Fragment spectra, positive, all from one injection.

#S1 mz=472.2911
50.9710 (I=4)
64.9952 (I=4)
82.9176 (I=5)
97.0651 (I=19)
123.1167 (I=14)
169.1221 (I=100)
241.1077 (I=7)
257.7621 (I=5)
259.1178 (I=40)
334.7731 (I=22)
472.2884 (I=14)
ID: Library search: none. Tentative formulas, best first: C24H42NO8+ (score 0.75, explains 67%). Assuming C24H42NO8+: peaks explained: 259.1178 C12H19O6+, 241.1077 C12H17O5+, 169.1221 C10H17O2+, 123.1167 C9H15+, 97.0651 C6H9O+. Retention 398 s.

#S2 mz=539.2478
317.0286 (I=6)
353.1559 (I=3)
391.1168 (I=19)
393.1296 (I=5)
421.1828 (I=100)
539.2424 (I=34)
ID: Tentative composition C25H40NaO11+. This scan alone may not settle the call. Estimated probability 0.54. Retention 400 s.
Peak formulas, by exact mass: 421.1828 = C20H30NaO8+; 539.2424 = C25H40NaO11+ precursor

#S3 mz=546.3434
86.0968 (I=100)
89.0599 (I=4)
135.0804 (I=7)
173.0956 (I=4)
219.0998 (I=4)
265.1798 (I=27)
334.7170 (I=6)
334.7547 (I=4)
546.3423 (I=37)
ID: Tentative composition C31H48NO7+. Estimated probability 0.68. Retention 409 s.
Peak formulas, by exact mass: 86.0968 = C5H12N+; 135.0804 = C9H11O+; 173.0956 = C12H13O+; 265.1798 = C16H25O3+; 546.3423 = C31H48NO7+ precursor

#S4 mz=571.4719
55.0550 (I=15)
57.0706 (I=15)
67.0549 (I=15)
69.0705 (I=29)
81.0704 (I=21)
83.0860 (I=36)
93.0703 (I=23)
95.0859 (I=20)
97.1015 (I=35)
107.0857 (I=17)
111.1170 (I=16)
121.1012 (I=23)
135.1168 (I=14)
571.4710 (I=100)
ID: Tentative composition C37H63O4+. Retention 465 s.
Peak formulas, by exact mass: 55.0550 = C4H7+; 57.0706 = C4H9+; 67.0549 = C5H7+; 69.0705 = C5H9+; 81.0704 = C6H9+; 83.0860 = C6H11+; 93.0703 = C7H9+; 95.0859 = C7H11+; 97.1015 = C7H13+; 107.0857 = C8H11+; 111.1170 = C8H15+; 121.1012 = C9H13+; 135.1168 = C10H15+; 571.4710 = C37H63O4+ precursor

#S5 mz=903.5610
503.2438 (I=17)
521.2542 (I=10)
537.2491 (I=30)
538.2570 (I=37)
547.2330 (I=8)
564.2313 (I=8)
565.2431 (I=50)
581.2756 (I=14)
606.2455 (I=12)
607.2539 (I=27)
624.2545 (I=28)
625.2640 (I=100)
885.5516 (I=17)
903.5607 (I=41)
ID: [M+H]+ of C55H74N4O7; a weak lead is C=Cc1c(C)c2cc3nc(c4c5nc(cc6[nH]c(cc1[nH]2)c(C)c6CC)C(C)=C5C(=O)OC4(O)C(=O)OC)C(CCC(=O)OCC=C(C)CCCC(C)CCCC(C)CCCC(C)C)C3C or something close to it. Estimated probability 0.62. Retention 468 s.
Candidates for C55H74N4O7 [M+H]+, with the chance of each: C=Cc1c(C)c2cc3nc(c4c5nc(cc6[nH]c(cc1[nH]2)c(C)c6CC)C(C)=C5C(=O)OC4(O)C(=O)OC)C(CCC(=O)OCC=C(C)CCCC(C)CCCC(C)CCCC(C)C)C3C, p=62%; other, p=38%
Peak formulas, by exact mass: 537.2491 = C32H33N4O4+; 547.2330 = C33H31N4O4+; 565.2431 = C33H33N4O5+; 581.2756 = C34H37N4O5+; 606.2455 = C35H34N4O6+•; 607.2539 = C35H35N4O6+; 625.2640 = C35H37N4O7+; 885.5516 = C55H73N4O6+ (H2O lost); 903.5607 = C55H75N4O7+ precursor

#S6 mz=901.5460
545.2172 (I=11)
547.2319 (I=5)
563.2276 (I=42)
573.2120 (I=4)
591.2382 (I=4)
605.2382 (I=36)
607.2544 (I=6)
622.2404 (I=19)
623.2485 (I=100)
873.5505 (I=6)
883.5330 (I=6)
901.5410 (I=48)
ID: Tentative composition C55H73N4O7+. Estimated probability 0.64. Retention 495 s.
Candidates for C55H72N4O7 [M+H]+, with the chance of each: C=CC1=C(C)C2=NC1=CC1=NC(=C(CC)C1=CO)C=c1[nH]c3c(c1C)C(=O)C(O)(C(=O)OC)C=3C1=NC(=C2)C(C)C1CCC(=O)OCC=C(C)CCCC(C)CCCC(C)CCCC(C)C, p=50%; other, p=50%
Peak formulas, by exact mass: 545.2172 = C33H29N4O4+; 563.2276 = C33H31N4O5+; 591.2382 = C37H35O7+; 605.2382 = C35H33N4O6+; 607.2544 = C35H35N4O6+; 622.2404 = C35H34N4O7+•; 623.2485 = C35H35N4O7+; 873.5505 = C54H73N4O6+ (CO lost); 883.5330 = C55H71N4O6+ (H2O lost); 901.5410 = C55H73N4O7+ precursor

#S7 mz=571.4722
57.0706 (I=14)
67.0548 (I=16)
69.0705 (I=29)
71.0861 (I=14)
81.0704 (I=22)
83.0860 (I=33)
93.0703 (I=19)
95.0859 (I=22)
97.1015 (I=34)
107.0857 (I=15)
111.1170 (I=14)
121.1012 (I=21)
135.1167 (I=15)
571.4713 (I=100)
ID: Tentative composition C37H63O4+. Retention 508 s.
Peak formulas, by exact mass: 57.0706 = C4H9+; 67.0548 = C5H7+; 69.0705 = C5H9+; 71.0861 = C5H11+; 81.0704 = C6H9+; 83.0860 = C6H11+; 93.0703 = C7H9+; 95.0859 = C7H11+; 97.1015 = C7H13+; 107.0857 = C8H11+; 111.1170 = C8H15+; 121.1012 = C9H13+; 135.1167 = C10H15+; 571.4713 = C37H63O4+ precursor

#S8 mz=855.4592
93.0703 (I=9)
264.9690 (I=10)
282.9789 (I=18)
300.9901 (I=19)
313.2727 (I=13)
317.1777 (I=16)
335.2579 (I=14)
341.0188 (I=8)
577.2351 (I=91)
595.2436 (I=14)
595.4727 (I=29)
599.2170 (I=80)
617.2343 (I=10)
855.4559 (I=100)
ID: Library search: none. No formula scored well. Small ions: 93.0703 C7H9+. Retention 508 s.

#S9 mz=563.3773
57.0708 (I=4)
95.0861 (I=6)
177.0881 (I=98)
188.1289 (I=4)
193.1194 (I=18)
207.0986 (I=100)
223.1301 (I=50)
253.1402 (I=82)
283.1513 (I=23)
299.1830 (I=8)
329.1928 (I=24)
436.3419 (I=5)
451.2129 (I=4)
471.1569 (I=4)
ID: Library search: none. Tentative formulas, best first: C27H56NaO10+ (score 0.15, explains 77%). Small ions: 95.0861 C7H11+. Retention 509 s.

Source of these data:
Organism: Anethum foeniculum
Acquired on: Orbitrap Fusion
Material: stem
Setting: botanical garden, adult live plants
Project: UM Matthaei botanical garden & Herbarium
